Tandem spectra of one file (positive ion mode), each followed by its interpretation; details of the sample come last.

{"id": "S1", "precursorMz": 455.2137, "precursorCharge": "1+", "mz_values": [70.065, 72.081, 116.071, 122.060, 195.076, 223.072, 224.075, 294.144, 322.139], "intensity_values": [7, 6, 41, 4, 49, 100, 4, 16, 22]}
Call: Ion formula probably C20H31N4O8+. The call may need more than this one scan. Estimated probability 0.69. RT 83 s.
Annotated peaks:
m/z 70.065 C4H8N+
m/z 72.081 C4H10N+
m/z 116.071 C5H10NO2+
m/z 195.076 C9H11N2O3+
m/z 223.072 C10H11N2O4+
m/z 294.144 C14H20N3O4+
m/z 322.139 C15H20N3O5+

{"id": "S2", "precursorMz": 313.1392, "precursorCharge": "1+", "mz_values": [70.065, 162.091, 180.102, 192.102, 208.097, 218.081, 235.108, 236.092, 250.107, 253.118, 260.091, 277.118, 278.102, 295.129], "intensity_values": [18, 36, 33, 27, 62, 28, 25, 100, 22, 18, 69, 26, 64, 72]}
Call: Likely formula C14H20N2O6 ([M+H]+, ion C14H21N2O6+). Estimated probability 0.80. RT 87 s.
Annotated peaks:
m/z 70.065 C4H8N+
m/z 162.091 C10H12NO+
m/z 180.102 C10H14NO2+
m/z 192.102 C11H14NO2+
m/z 208.097 C11H14NO3+
m/z 218.081 C12H12NO3+ loss of C2H9NO3
m/z 235.108 C12H15N2O3+ loss of C2H6O3
m/z 236.092 C12H14NO4+ loss of C2H7NO2
m/z 250.107 C13H16NO4+ loss of CH5NO2
m/z 253.118 C12H17N2O4+ loss of C2H4O2
m/z 260.091 C14H14NO4+ loss of 2 H2O + NH3
m/z 277.118 C14H17N2O4+ loss of 2 H2O
m/z 278.102 C14H16NO5+ loss of H2O + NH3
m/z 295.129 C14H19N2O5+ loss of H2O

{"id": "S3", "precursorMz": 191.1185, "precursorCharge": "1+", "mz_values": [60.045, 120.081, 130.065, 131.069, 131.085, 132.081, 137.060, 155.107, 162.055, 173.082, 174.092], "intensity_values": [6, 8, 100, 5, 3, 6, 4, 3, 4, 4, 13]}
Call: Likely formula C11H14N2O ([M+H]+, ion C11H15N2O+). Likely class: Indoles and derivatives. Estimated probability 0.85. RT 88 s.
Annotated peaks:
m/z 60.045 C2H6NO+
m/z 120.081 C8H10N+ loss of C3H5NO
m/z 130.065 C9H8N+ loss of C2H7NO
m/z 132.081 C9H10N+ loss of C2H5NO
m/z 174.092 C11H12NO+ loss of NH3
Structure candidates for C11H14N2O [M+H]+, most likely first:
15% Tryptophanol, NC(CO)Cc1c[nH]c2ccccc12
85% something else

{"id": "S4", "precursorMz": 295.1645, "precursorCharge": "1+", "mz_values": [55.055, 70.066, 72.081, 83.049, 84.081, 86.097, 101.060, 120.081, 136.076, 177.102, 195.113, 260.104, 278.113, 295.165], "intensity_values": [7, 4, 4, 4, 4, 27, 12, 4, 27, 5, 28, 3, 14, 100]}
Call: Likely formula C15H22N2O4 ([M+H]+, ion C15H23N2O4+). Estimated probability 0.77. RT 81 s.
Annotated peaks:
m/z 55.055 C4H7+
m/z 70.066 C4H8N+
m/z 72.081 C4H10N+
m/z 83.049 C5H7O+
m/z 84.081 C5H10N+
m/z 86.097 C5H12N+
m/z 101.060 C5H9O2+
m/z 120.081 C8H10N+
m/z 136.076 C8H10NO+
m/z 177.102 C10H13N2O+
m/z 195.113 C10H15N2O2+
m/z 295.165 C15H23N2O4+ (precursor)

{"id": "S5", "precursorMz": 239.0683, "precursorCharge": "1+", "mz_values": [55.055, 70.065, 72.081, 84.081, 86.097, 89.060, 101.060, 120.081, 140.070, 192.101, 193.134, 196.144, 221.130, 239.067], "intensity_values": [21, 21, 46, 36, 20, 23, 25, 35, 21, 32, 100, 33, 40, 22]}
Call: Fragments with one fitting formula: 120.081 C8H10N+, 89.060 C4H9O2+, 86.097 C5H12N+, 84.081 C5H10N+, 72.081 C4H10N+, 70.065 C4H8N+, 55.055 C4H7+. No confident formula. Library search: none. RT 85 s.

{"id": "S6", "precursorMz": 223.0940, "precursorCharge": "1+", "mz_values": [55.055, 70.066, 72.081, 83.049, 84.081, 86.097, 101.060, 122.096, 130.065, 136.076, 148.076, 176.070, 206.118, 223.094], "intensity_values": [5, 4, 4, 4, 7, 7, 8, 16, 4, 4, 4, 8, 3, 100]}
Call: Fragments with one fitting formula: 130.065 C9H8N+, 86.097 C5H12N+, 84.081 C5H10N+, 72.081 C4H10N+, 70.066 C4H8N+, 55.055 C4H7+. No confident formula. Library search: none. RT 83 s.

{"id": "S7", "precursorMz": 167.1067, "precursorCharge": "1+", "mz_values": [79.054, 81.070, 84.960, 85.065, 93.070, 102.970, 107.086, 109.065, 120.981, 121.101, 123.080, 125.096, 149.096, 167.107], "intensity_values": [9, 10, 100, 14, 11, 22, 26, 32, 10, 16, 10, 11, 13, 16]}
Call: Likely formula C10H14O2 ([M+H]+, ion C10H15O2+). Estimated probability 0.84. RT 80 s.
Annotated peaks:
m/z 79.054 C6H7+ loss of C4H8O2
m/z 81.070 C6H9+ loss of C4H6O2
m/z 85.065 C5H9O+ loss of C5H6O
m/z 93.070 C7H9+ loss of C3H6O2
m/z 107.086 C8H11+ loss of C2H4O2
m/z 109.065 C7H9O+ loss of C3H6O
m/z 123.080 C8H11O+ loss of C2H4O
m/z 125.096 C8H13O+ loss of C2H2O
m/z 149.096 C10H13O+ loss of H2O
m/z 167.107 C10H15O2+ (precursor)

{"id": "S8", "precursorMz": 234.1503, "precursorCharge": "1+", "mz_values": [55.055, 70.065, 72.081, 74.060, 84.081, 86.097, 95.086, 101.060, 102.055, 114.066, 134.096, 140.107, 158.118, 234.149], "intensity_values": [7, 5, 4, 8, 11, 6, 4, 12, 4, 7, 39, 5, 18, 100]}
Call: Fragments with one fitting formula: 134.096 C9H12N+, 102.055 C4H8NO2+, 95.086 C7H11+, 86.097 C5H12N+, 84.081 C5H10N+, 74.060 C3H8NO+, 72.081 C4H10N+, 70.065 C4H8N+, 55.055 C4H7+. Formula candidates: C14H20NO2+, score 0.19. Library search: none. RT 87 s.

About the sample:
Species: Homo sapiens
Mass spectrometer: Q Exactive
Study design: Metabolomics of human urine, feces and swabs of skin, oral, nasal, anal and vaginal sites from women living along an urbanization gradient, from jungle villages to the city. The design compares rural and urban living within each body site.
Clinical group: healthy
Material: feces
Extract: ethanol-water (9:1)
Method: C18 positive ESI, Q Exactive
Dataset: Amerindians UrbanizationGradient
Tags: feces, urine, skin, urban
Accession: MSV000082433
